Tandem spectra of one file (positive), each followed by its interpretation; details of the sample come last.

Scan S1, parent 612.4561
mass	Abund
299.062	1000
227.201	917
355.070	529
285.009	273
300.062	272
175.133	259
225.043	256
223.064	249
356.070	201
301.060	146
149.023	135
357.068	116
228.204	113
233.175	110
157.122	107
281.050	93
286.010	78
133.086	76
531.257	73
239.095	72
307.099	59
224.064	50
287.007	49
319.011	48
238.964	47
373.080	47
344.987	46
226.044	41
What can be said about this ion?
Likely siloxane background ion. Retention 44.2 min.

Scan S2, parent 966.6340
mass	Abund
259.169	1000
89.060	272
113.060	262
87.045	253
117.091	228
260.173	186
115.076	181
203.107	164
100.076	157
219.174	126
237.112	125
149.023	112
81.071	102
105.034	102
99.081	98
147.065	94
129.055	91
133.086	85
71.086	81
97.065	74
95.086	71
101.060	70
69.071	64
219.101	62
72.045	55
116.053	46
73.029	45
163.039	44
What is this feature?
By mass alone: 89.060 C4H9O2+, 87.045 C4H7O2+, 81.071 C6H9+, 72.045 C3H6NO+, 71.086 C5H11+, 69.071 C5H9+. Retention 44.3 min.

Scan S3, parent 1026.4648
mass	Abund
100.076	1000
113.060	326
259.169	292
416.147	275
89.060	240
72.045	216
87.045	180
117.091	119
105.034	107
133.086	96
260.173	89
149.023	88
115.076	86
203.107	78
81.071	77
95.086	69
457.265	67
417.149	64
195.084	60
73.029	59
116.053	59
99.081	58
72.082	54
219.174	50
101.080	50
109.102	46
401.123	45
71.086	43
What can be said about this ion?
By mass alone: 89.060 C4H9O2+, 87.045 C4H7O2+, 81.071 C6H9+, 73.029 C3H5O2+, 72.082 C4H10N+, 72.045 C3H6NO+. Retention 44.3 min.

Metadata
Species: Theonella swinhoei
Instrument: Q Exactive
Sample: strain: yellow chemotype
Study: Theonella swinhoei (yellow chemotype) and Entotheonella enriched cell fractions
